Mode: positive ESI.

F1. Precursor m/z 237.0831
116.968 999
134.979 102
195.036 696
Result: Likely calcium adduct ion: CaC8H21O3S+. Estimated probability 0.93. RT = 49.2 min

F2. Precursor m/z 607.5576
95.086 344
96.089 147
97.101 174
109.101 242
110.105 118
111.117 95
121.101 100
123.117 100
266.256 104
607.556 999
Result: Low-mass fragments fit 123.117 C9H15+, 121.101 C9H13+, 111.117 C8H15+, 109.101 C8H13+, 97.101 C7H13+, 95.086 C7H11+. No formula scored well. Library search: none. RT = 51.3 min

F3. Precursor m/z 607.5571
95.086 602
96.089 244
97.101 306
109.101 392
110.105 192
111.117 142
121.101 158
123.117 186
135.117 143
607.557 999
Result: Low-mass fragments fit 135.117 C10H15+, 123.117 C9H15+, 121.101 C9H13+, 111.117 C8H15+, 109.101 C8H13+, 97.101 C7H13+, 95.086 C7H11+. No formula scored well. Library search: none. RT = 50.2 min

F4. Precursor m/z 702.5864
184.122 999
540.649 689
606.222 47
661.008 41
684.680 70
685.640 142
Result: Ion formula C40H80NO8+; adduct and structure open. This scan alone may not settle the call. Much of the strong signal is not assigned to this ion. RT = 51.8 min

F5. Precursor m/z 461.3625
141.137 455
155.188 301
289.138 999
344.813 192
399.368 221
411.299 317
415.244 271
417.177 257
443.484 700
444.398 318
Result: Tentative composition C29H49O4+. This scan alone may not settle the call. Much of the strong signal is not assigned to this ion. RT = 49.9 min

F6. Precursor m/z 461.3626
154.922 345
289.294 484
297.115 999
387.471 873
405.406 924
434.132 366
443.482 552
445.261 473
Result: Tentative composition C29H49O4+. This scan alone may not settle the call. RT = 48.8 min

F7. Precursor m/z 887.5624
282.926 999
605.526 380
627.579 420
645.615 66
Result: Tentative composition C47H84O13P+. This scan alone may not settle the call. Much of the strong signal is not assigned to this ion. RT = 50.5 min

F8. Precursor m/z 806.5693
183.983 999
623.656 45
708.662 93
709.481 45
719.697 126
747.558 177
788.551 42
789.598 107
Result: Tentative composition C46H81NO8P+. This scan alone may not settle the call. Much of the strong signal is not assigned to this ion. RT = 49.2 min

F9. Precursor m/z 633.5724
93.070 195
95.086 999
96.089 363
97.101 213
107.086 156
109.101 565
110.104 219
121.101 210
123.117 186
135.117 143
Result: Low-mass fragments fit 135.117 C10H15+, 123.117 C9H15+, 121.101 C9H13+, 109.101 C8H13+, 107.086 C8H11+, 97.101 C7H13+, 95.086 C7H11+, 93.070 C7H9+. No formula scored well. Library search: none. RT = 51.2 min

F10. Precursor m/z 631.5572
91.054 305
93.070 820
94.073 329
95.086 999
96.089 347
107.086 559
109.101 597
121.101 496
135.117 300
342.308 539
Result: Low-mass fragments fit 135.117 C10H15+, 121.101 C9H13+, 109.101 C8H13+, 107.086 C8H11+, 95.086 C7H11+, 93.070 C7H9+, 91.054 C7H7+. Commonly read as 91.054 (benzyl or tropylium), though other structures fit. No formula scored well. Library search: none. RT = 50.1 min

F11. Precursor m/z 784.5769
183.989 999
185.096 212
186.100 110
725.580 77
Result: Tentative composition C44H81NO8P+. What was isolated is the M+2 isotope of that ion. RT = 51.0 min

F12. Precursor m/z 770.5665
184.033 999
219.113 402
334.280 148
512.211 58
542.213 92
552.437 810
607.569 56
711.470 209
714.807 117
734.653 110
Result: Tentative composition C43H81NO8P+. This scan alone may not settle the call. RT = 49.9 min

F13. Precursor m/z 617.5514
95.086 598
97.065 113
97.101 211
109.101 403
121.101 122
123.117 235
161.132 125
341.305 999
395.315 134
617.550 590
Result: Tentative composition C40H73O4+. RT = 50.1 min.
Peak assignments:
617.550 C40H73O4+ (precursor)
395.315 C24H43O4+
341.305 C21H41O3+
161.132 C12H17+
123.117 C9H15+
121.101 C9H13+
109.101 C8H13+
97.101 C7H13+
97.065 C6H9O+
95.086 C7H11+

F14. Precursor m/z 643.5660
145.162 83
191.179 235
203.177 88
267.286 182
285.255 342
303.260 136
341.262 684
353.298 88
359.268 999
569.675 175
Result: Tentative composition C42H75O4+. RT = 50.9 min

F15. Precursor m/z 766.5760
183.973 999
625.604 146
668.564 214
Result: Tentative composition C44H81NO7P+. This scan alone may not settle the call. Much of the strong signal is not assigned to this ion. RT = 51.7 min

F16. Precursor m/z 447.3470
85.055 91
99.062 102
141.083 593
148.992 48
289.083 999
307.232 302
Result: Tentative composition C28H47O4+. Much of the strong signal is not assigned to this ion. RT = 50.2 min

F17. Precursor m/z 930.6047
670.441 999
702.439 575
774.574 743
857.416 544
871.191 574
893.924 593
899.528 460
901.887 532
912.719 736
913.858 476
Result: Tentative composition C49H89NO13P+. Another ion of the same compound would help confirm this. RT = 48.9 min

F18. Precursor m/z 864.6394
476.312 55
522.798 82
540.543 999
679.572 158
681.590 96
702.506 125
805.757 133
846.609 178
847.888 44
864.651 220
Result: Tentative composition C46H90NO13+. This scan alone may not settle the call. RT = 49.9 min

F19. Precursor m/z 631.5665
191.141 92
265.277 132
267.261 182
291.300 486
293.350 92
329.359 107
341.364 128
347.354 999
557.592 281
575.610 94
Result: Tentative composition C41H75O4+. RT = 51.0 min

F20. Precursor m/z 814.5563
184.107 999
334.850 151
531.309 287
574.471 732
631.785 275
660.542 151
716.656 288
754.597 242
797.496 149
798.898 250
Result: Tentative composition C42H82NNaO10P+. Estimated probability 0.57. RT = 50.6 min.
Peak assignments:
531.309 C27H48O8P+

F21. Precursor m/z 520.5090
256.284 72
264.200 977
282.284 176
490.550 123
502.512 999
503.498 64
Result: Tentative composition C34H66NO2+. Much of the strong signal is not assigned to this ion. RT = 50.1 min

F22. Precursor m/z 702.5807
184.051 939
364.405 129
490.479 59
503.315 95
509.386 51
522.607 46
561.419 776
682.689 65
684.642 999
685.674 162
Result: Tentative composition C40H81NO6P+. This scan alone may not settle the call. RT = 50.3 min

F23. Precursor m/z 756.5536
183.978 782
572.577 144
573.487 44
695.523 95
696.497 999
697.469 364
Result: Candidate ion formulas, none certain: C40H80NNaO8P+ (score 0.17, explains 100%). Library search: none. RT = 50.3 min

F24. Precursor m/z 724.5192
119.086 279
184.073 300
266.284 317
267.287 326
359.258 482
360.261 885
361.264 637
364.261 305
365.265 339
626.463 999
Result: Tentative composition C41H73NO7P+. What was isolated is the M+2 isotope of that ion. Estimated probability 0.74. RT = 51.4 min

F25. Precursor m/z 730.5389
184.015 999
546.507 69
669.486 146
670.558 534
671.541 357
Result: Tentatively the lipid PC 32:2 (C40H77NO8P, [M]+). This scan alone may not settle the call. Estimated probability 0.65. RT = 49.5 min.
Peak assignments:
669.486 C38H70O7P+ (C2H7NO lost)
546.507 C32H68NO5+ (C8H9O3P lost)
184.015 C7H7NO3P+

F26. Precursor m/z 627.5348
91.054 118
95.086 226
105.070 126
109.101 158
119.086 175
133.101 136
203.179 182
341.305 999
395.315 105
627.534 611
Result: Tentative composition C41H71O4+. RT = 48.8 min.
Peak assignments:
627.534 C41H71O4+ (precursor)
395.315 C24H43O4+
341.305 C21H41O3+
203.179 C15H23+
133.101 C10H13+
119.086 C9H11+
109.101 C8H13+
105.070 C8H9+
95.086 C7H11+
91.054 C7H7+

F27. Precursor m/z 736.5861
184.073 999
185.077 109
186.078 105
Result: Tentatively the lipid PC O-32:0;O (C40H82NO8P, [M+H]+). Estimated probability 0.83. RT = 50.8 min.
Peak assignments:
184.073 C5H15NO4P+

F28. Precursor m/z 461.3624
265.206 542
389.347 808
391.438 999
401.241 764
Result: Tentative composition C29H49O4+. RT = 50.9 min

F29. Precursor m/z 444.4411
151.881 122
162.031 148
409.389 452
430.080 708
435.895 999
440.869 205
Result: Tentative composition C27H58NO3+. This scan alone may not settle the call. RT = 50.0 min

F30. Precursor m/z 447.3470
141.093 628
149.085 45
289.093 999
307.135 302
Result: Tentative composition C28H47O4+. Much of the strong signal is not assigned to this ion. RT = 49.2 min

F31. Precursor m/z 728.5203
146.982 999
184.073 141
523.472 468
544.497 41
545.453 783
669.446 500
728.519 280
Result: Ion C38H76NNaO8P+, likely [M+Na]+ of C38H76NO8P; structure open. Likely class: Glycerophospholipids. Estimated probability 0.90. RT = 49.6 min.
Peak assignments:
728.519 C38H76NNaO8P+ (precursor)
669.446 C35H67NaO8P+ (C3H9N lost)
545.453 C33H62NaO4+ (C5H14NO4P lost)
146.982 C2H5NaO4P+

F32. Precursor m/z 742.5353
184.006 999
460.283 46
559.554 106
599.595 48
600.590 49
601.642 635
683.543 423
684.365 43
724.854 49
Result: Tentative composition C39H78NNaO8P+. Another ion of the same compound would help confirm this. RT = 51.8 min

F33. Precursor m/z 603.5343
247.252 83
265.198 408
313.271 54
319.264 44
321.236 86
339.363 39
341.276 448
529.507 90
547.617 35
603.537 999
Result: Ion formula C39H71O4+; adduct and structure open. This scan alone may not settle the call. RT = 48.5 min

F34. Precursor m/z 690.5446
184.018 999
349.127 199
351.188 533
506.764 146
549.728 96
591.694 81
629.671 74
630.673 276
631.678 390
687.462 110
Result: Tentative composition C38H77NO7P+. This scan alone may not settle the call. RT = 50.7 min

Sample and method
Organism: Homo sapiens
Acquired on: LTQ Orbitrap Velos
Extract: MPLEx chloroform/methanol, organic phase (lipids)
Time: 0 h
Method: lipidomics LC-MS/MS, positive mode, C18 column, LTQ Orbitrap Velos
Treatment: mock infection
Material: cultured lung cells, lipid extract
Strain: Calu-3
Data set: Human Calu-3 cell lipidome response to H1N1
Keywords: omics, lipidomics, H7N9
